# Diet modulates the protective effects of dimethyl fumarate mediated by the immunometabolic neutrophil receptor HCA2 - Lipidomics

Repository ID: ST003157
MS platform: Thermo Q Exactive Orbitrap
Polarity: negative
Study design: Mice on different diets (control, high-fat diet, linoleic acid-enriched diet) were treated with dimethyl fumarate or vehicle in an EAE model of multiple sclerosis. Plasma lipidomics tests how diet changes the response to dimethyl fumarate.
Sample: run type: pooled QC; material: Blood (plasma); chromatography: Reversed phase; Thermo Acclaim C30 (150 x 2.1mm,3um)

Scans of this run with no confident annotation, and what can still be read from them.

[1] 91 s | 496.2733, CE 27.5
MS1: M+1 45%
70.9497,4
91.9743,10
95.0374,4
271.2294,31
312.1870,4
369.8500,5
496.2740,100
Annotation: Ranked ion formulas (unconfirmed): C26H42NO6S- 0.15. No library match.

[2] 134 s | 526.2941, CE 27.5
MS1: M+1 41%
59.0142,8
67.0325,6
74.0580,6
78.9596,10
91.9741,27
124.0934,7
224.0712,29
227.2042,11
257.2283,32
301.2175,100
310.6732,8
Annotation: Ion formula C27H45NO7P-; adduct and structure open. This scan alone may not settle the call. (p = 0.97).
Annotated peaks: 301.2175 C20H29O2-; 257.2283 C19H29-; 227.2042 C14H27O2-; 78.9596 O3P-; 59.0142 C2H3O2-

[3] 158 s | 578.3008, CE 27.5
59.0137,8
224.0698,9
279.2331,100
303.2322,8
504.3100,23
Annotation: By mass alone: 59.0137 C2H3O2-. Ranked ion formulas (unconfirmed): C27H48NO10S- 0.32. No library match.

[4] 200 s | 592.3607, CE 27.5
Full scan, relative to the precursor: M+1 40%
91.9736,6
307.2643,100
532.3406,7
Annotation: Probably LPC 20:2, C28H54NO7P, as [M+HCOO]-. (p = 0.81).
Annotated peaks: 532.3406 C27H51NO7P- loss of C2H4O2; 307.2643 C20H35O2-

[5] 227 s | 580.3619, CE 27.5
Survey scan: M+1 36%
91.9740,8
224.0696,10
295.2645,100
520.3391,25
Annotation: A weak lead: LPC 19:1, C27H54NO7P, [M+HCOO]-. (p = 0.66).
Annotated peaks: 520.3391 C26H51NO7P- loss of C2H4O2; 295.2645 C19H35O2-; 224.0696 C7H15NO5P-

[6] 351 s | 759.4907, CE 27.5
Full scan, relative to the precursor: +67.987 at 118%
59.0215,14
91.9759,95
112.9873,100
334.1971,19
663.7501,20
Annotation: Ranked ion formulas (unconfirmed): C40H71O13- 0.14. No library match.

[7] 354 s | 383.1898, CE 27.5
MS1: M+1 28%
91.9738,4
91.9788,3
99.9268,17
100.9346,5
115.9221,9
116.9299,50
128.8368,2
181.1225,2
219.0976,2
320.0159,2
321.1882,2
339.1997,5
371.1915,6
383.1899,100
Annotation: Likely iron adduct ion: FeC16H38NO3Cl-. (p = 0.51)

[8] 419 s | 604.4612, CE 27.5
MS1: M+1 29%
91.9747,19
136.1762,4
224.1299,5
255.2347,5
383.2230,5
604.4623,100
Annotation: Ranked ion formulas (unconfirmed): C36H62NO6- 0.15. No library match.

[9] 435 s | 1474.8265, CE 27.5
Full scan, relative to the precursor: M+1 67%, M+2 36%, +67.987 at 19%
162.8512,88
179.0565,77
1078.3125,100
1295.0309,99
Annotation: Ion formula probably C69H124N3O30-. Some main peaks are unassigned, so the spectrum may be mixed.

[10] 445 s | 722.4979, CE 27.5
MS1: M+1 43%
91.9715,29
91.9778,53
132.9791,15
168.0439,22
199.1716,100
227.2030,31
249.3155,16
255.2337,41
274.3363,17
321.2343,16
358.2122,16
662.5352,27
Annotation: C37H73NO10P-; most likely C36H72NO8P as [M+HCOO]-. No structure assigned. Class: Glycerophospholipids. (p = 0.89).
Annotated peaks: 255.2337 C16H31O2-; 227.2030 C14H27O2-; 199.1716 C12H23O2-; 168.0439 C4H11NO4P-; 132.9791 C3HO6-

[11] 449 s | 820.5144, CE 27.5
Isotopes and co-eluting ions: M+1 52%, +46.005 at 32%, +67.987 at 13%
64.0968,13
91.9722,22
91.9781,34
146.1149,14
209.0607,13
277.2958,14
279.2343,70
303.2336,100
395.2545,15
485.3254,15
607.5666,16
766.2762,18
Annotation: Ion formula probably C43H76NNaO10P-. This ion alone may not settle the call. (p = 0.86).
Annotated peaks: 279.2343 C18H31O2-

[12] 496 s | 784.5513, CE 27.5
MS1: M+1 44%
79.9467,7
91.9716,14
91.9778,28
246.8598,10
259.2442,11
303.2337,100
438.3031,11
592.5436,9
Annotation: A weak lead: PC O-34:4, C42H78NO7P, [M+HCOO]-. (p = 0.62).
Annotated peaks: 438.3031 C21H45NO6P-; 303.2337 C20H31O2-; 259.2442 C19H31-

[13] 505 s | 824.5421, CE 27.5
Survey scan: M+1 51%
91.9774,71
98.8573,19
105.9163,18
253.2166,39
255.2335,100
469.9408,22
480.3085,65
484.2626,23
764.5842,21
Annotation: A weak lead: PC 36:5, C44H78NO8P, [M+HCOO]-. (p = 0.59).
Annotated peaks: 480.3085 C23H47NO7P-; 255.2335 C16H31O2-; 253.2166 C16H29O2-

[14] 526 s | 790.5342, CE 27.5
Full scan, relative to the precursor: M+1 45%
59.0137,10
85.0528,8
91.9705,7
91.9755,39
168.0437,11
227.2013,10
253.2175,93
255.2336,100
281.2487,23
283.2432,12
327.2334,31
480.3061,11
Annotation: C45H77NO8P-; most likely C45H78NO8P as [M-H]-. No structure assigned. Class: Glycerophospholipids. This scan alone may not settle the call. (p = 0.90).
Possible structures for C45H78NO8P [M-H]- (probability): PE-NMe2(16:0/22:6(4Z,7Z,10Z,13Z,16Z,19Z)), CCC=CCC=CCC=CCC=CCC=CCC=CCCC(=O)OC(COC(=O)CCCCCCCCCCCCCCC)COP(=O)(O)OCCN(C)C: 0.20; PE-NMe2(22:6(4Z,7Z,10Z,13Z,16Z,19Z)/16:0), CCC=CCC=CCC=CCC=CCC=CCC=CCCC(=O)OCC(COP(=O)(O)OCCN(C)C)OC(=O)CCCCCCCCCCCCCCC: 0.15; something else: 0.65
Annotated peaks: 283.2432 C21H31-; 281.2487 C18H33O2-; 255.2336 C16H31O2-; 253.2175 C16H29O2-; 227.2013 C14H27O2-; 168.0437 C4H11NO4P-; 59.0137 C2H3O2-

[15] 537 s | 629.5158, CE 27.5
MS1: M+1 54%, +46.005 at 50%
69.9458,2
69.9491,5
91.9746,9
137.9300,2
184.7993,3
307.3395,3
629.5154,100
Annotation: Likely inorganic or metal-containing ion. (p = 0.65)
